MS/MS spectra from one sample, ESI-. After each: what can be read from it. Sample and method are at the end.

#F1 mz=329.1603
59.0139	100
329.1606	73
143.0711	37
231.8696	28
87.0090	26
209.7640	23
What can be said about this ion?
Best ion formula, uncertain: C16H25O7-. Confidence 0.83. The spectrum may be mixed. tR 2.5 min. Collision energy 30.
Annotated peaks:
59.0139 = C2H3O2-
87.0090 = C3H3O3-
143.0711 = C7H11O3-
329.1606 = C16H25O7- (precursor)

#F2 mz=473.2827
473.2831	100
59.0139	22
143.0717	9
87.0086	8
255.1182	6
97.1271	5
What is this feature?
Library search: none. Tentative formulas, best first: C28H42O4P-, score 0.63. The first would be C28H43O4P as [M-H]-. The spectrum may be mixed. tR 2.5 min. Collision energy 30.

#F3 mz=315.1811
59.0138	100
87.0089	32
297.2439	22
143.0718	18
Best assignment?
Best ion formula, uncertain: C16H27O6-. Confidence 0.65. The spectrum may be mixed. tR 2.6 min. Collision energy 30.
Annotated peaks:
59.0138 = C2H3O2-
87.0089 = C3H3O3-
143.0718 = C7H11O3-

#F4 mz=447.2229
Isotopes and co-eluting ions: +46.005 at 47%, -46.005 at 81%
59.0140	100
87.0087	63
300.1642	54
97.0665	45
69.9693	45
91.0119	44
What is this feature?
Best ion formula, uncertain: C21H35O10-. Confidence 0.82. tR 2.6 min. Collision energy 30.
Annotated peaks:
59.0140 = C2H3O2-
87.0087 = C3H3O3-
97.0665 = C6H9O-

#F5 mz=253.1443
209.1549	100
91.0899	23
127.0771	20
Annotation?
Likely formula C14H22O4 ([M-H]-, ion C14H21O4-). Confidence 0.86. The spectrum may be mixed. tR 2.6 min. Collision energy 30.
Candidates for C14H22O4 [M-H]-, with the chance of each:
26% C=C1C(=O)OC(CCCCCCCC)C1C(=O)O
3% 4-methyl-2-octyl-5-oxo-2H-furan-3-carboxylic acid, CCCCCCCCC1OC(=O)C(C)=C1C(=O)O
71% none of these
Annotated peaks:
127.0771 = C7H11O2-
209.1549 = C13H21O2- (CO2 lost)

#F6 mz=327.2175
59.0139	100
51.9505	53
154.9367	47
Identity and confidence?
Best ion formula, uncertain: C18H31O5-. The spectrum may be mixed. tR 2.6 min. Collision energy 30.

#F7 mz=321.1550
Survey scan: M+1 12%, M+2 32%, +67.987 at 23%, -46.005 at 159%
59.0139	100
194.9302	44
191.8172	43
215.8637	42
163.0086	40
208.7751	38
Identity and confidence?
Best ion formula, uncertain: C14H25O8-. Much of the strong signal is not assigned to this ion. tR 2.6 min. Collision energy 30.

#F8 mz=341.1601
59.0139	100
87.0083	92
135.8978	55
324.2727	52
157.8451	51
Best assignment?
Best ion formula, uncertain: C17H25O7-. Confidence 0.90. The spectrum may be mixed. tR 2.6 min. Collision energy 30.
Annotated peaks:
59.0139 = C2H3O2-
87.0083 = C3H3O3-

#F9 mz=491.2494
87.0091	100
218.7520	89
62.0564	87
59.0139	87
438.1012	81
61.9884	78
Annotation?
Best ion formula, uncertain: C23H39O11-. This scan alone may not settle the call. Much of the strong signal is not assigned to this ion. The spectrum may be mixed. tR 2.6 min. Collision energy 30.

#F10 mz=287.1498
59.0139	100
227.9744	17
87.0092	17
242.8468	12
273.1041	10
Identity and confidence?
Best ion formula, uncertain: C14H23O6-. Confidence 0.62. The spectrum may be mixed. tR 2.6 min. Collision energy 30.
Annotated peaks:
59.0139 = C2H3O2-
87.0092 = C3H3O3-

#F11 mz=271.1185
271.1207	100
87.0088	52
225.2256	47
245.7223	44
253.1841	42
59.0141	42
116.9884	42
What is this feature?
Best ion formula, uncertain: C13H19O6-. This scan alone may not settle the call. The spectrum may be mixed. tR 2.6 min. Collision energy 30.

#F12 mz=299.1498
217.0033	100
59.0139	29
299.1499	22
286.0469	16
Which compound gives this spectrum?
Best ion formula, uncertain: C15H23O6-. This ion alone may not settle the call. The spectrum may be mixed. tR 2.6 min. Collision energy 30.

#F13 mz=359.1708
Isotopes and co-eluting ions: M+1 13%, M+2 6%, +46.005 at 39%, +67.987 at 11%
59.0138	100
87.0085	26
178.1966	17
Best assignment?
Best ion formula, uncertain: C17H27O8-. Confidence 0.89. tR 2.6 min. Collision energy 30.
Annotated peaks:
59.0138 = C2H3O2-
87.0085 = C3H3O3-

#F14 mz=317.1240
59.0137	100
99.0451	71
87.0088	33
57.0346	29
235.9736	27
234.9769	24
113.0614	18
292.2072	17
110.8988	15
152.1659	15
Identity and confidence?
Composition C14H21O8-; not identified further. This scan alone may not settle the call. Confidence 0.93. The spectrum may be mixed. tR 2.6 min. Collision energy 30.
Annotated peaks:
57.0346 = C3H5O-
59.0137 = C2H3O2-
87.0088 = C3H3O3-
99.0451 = C5H7O2-
113.0614 = C6H9O2-

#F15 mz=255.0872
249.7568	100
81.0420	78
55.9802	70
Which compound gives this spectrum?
Best ion formula, uncertain: C12H15O6-. This scan alone may not settle the call. The spectrum may be mixed. tR 2.6 min. Collision energy 30.

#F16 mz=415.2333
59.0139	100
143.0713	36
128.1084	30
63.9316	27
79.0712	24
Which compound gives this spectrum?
Best ion formula, uncertain: C21H35O8-. Confidence 0.72. The spectrum may be mixed. tR 2.6 min. Collision energy 30.
Annotated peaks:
59.0139 = C2H3O2-
143.0713 = C7H11O3-

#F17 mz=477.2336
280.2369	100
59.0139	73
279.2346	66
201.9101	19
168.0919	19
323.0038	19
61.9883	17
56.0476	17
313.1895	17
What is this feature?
Best ion formula, uncertain: C22H37O11-. This scan alone may not settle the call. Much of the strong signal is not assigned to this ion. The spectrum may be mixed. tR 2.6 min. Collision energy 30.

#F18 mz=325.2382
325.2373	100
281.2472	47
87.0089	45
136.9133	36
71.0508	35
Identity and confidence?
Composition C19H33O4-; not identified further. The spectrum may be mixed. tR 2.6 min. Collision energy 30.

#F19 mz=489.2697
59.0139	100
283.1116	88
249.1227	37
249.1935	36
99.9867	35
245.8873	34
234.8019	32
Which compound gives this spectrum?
Best ion formula, uncertain: C24H41O10-. This ion alone may not settle the call. Much of the strong signal is not assigned to this ion. The spectrum may be mixed. tR 2.6 min. Collision energy 30.

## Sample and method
Instrument: Thermo Orbitrap ID-X Tribrid
Run type: pooled QC
Method: negative mode lipidomics, C18
Run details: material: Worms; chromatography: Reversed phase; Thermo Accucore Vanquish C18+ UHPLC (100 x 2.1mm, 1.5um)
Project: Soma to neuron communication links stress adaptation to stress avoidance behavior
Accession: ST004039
